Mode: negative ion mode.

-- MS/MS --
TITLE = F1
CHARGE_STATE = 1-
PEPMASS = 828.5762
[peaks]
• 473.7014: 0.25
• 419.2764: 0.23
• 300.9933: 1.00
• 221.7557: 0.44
Tentative composition C45H83NO10P-. It comes off at 11.4 min. CE 40.

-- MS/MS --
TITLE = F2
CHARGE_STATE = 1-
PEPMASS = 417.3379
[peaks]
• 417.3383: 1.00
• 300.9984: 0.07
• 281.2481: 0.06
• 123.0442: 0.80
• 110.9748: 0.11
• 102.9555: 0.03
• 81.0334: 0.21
Tentative formulas, best first: C27H45O3-, score 0.55. The first would be C27H46O3 as [M-H]-. Under C27H45O3-: fragment formulas: 123.0442 C7H7O2-, 81.0334 C5H5O-. It comes off at 11.2 min. CE 40.

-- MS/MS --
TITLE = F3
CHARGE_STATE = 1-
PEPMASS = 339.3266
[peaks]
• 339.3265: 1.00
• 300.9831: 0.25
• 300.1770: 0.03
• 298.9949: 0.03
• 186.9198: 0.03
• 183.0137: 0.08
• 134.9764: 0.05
Tentative composition C22H43O2-. It comes off at 11.3 min. CE 40.

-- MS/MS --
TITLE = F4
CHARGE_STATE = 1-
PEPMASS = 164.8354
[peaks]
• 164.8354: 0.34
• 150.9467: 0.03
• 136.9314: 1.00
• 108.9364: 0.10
Likely inorganic or metal-containing ion. The spectrum may be mixed. It comes off at 11.9 min. CE 40.

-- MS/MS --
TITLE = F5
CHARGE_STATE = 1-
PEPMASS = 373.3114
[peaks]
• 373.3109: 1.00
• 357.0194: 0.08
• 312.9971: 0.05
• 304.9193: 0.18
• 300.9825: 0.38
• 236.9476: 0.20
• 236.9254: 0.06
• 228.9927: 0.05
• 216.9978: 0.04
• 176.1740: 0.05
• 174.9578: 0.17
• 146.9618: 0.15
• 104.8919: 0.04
Composition C25H41O2-; not identified further. A better scan would help confirm this. Much of the strong signal is not assigned to this ion. It comes off at 11.3 min. CE 40.

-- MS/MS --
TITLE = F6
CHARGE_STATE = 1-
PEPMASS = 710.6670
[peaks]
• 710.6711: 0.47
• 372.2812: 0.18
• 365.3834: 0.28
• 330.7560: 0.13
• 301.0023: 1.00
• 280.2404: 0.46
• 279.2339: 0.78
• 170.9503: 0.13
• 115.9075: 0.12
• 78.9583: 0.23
Tentative composition C44H88NO5-. The spectrum may be mixed. It comes off at 11.1 min. CE 40.

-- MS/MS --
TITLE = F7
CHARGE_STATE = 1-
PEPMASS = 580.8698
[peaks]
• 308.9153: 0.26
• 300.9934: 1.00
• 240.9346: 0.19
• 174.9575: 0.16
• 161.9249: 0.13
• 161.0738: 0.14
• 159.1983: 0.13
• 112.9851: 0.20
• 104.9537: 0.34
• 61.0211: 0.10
Likely inorganic or metal-containing ion. It comes off at 11.4 min. CE 40.

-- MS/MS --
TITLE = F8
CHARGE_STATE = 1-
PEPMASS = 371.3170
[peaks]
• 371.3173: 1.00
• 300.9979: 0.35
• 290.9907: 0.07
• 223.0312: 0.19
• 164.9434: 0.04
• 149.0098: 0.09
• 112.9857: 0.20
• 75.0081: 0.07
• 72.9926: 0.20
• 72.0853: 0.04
Not annotated. It comes off at 11.1 min. CE 40.

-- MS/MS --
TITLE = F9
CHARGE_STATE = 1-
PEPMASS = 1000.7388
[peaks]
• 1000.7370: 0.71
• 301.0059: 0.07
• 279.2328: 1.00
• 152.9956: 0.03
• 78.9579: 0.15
Likely formula C59H104NO9P ([M-H]-, ion C59H103NO9P-). It comes off at 10.9 min. CE 40.

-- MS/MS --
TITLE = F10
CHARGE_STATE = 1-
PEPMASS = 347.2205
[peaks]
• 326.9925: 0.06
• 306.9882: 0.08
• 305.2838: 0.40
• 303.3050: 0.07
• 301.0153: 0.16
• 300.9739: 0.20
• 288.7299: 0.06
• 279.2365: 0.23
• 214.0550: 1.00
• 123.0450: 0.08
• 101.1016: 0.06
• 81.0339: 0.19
Tentative composition C19H32NaO4-. This ion alone may not settle the call. The spectrum may be mixed. It comes off at 11.1 min. CE 40.

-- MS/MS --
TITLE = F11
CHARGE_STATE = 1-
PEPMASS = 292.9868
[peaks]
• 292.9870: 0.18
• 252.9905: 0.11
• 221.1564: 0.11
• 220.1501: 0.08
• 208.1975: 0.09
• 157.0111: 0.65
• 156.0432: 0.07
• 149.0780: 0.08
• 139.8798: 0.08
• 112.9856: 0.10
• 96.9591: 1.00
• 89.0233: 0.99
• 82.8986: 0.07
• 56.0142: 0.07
No annotation. It comes off at 11.0 min. CE 40.

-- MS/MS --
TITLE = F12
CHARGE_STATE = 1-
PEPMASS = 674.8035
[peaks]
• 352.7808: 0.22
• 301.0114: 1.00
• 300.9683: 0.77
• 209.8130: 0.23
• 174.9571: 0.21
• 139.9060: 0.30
Likely inorganic or metal-containing ion. It comes off at 11.6 min. CE 40.

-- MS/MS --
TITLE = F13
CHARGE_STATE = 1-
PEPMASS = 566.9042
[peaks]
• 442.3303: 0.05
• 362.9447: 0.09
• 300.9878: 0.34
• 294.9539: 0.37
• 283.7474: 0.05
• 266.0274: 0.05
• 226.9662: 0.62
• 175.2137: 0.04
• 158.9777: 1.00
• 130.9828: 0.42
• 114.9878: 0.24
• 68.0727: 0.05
Likely inorganic or metal-containing ion. It comes off at 11.3 min. CE 40.

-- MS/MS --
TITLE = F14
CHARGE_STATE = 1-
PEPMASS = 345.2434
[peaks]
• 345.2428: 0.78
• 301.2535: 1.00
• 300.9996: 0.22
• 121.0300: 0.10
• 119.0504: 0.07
Composition C22H33O3-; not identified further. A better scan would help confirm this. It comes off at 10.9 min. CE 40.

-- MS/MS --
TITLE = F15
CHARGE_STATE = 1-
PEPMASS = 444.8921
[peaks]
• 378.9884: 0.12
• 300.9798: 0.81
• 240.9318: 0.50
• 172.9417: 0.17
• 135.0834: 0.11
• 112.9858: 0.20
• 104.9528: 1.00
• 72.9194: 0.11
Likely inorganic or metal-containing ion. The spectrum may be mixed. It comes off at 10.8 min. CE 40.

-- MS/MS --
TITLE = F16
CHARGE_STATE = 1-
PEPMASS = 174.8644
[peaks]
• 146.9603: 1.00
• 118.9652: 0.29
Likely inorganic or metal-containing ion. The spectrum may be mixed. It comes off at 11.8 min. CE 40.

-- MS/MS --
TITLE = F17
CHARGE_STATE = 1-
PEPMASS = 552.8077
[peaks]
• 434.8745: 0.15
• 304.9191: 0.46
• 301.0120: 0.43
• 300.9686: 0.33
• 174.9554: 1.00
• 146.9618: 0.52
Likely inorganic or metal-containing ion. It comes off at 11.9 min. CE 40.

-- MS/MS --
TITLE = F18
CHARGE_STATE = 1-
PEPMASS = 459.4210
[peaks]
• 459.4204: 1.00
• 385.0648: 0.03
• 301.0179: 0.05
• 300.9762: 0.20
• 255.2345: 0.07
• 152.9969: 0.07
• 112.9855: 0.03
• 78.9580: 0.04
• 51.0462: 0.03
Composition C31H55O2-; not identified further. A better scan would help confirm this. It comes off at 11.0 min. CE 40.

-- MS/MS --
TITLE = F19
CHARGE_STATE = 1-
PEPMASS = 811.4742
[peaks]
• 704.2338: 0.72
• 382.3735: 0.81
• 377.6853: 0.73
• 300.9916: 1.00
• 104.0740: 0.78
Tentative composition C41H73NaO12P-. This ion alone may not settle the call. Much of the strong signal is not assigned to this ion. It comes off at 11.0 min. CE 40.

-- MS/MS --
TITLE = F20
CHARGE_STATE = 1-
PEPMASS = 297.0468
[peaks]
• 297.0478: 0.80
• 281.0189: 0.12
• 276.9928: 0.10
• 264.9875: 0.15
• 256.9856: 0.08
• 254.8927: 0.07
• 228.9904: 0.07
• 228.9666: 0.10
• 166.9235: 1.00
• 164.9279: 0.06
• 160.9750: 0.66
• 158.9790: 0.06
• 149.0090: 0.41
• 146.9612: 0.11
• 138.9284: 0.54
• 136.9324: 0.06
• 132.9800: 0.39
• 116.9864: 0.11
Likely inorganic or metal-containing ion. The spectrum may be mixed. It comes off at 11.5 min. CE 40.

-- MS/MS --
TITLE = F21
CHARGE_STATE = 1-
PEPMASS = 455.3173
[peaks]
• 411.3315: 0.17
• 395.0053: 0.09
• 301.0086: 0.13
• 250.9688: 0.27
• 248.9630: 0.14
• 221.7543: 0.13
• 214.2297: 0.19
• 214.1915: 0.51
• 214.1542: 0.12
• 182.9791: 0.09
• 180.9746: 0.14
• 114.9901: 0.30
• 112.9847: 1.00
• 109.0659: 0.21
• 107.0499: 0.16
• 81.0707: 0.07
Not annotated. The spectrum may be mixed. It comes off at 10.6 min. CE 40.

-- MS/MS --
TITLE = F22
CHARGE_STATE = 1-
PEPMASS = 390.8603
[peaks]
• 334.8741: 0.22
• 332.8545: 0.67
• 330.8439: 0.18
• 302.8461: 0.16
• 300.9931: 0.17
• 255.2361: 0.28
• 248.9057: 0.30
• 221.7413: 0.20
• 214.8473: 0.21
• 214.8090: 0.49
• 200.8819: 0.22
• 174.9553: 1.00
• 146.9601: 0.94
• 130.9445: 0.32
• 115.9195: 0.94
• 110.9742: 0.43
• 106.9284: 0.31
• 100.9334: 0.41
Likely inorganic or metal-containing ion. The spectrum may be mixed. It comes off at 11.9 min. CE 40.

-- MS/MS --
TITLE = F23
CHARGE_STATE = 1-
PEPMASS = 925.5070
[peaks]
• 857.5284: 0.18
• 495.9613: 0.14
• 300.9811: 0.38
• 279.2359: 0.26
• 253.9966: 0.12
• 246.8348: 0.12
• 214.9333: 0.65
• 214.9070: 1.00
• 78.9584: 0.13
Tentative composition C46H79NaO15P-. This ion alone may not settle the call. Much of the strong signal is not assigned to this ion. It comes off at 11.1 min. CE 40.

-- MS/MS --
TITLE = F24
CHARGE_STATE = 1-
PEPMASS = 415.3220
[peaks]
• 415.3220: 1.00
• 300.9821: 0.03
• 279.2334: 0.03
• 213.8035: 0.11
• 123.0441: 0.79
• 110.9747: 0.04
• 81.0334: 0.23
Tentative formulas, best first: C27H43O3-, score 0.62. The first would be C27H44O3 as [M-H]-. Under C27H43O3-: peaks explained: 123.0441 C7H7O2-, 81.0334 C5H5O-. It comes off at 10.6 min. CE 40.

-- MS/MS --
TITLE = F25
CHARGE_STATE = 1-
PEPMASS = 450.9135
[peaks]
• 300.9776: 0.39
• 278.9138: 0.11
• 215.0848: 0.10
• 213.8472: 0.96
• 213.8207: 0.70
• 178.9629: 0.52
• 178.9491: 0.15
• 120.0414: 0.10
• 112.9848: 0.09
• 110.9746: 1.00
Likely inorganic or metal-containing ion. The spectrum may be mixed. It comes off at 10.7 min. CE 40.

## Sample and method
Species: Triticum aestivum
MS platform: Thermo Q Exactive HF-X Orbitrap
Study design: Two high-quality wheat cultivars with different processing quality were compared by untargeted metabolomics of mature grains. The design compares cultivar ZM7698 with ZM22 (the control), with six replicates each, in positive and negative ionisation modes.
Sample: method: negative polarity, C18; strain: Zhoumai 22; extract: 80% methanol; material: grain; cultivar: ZM22
Title: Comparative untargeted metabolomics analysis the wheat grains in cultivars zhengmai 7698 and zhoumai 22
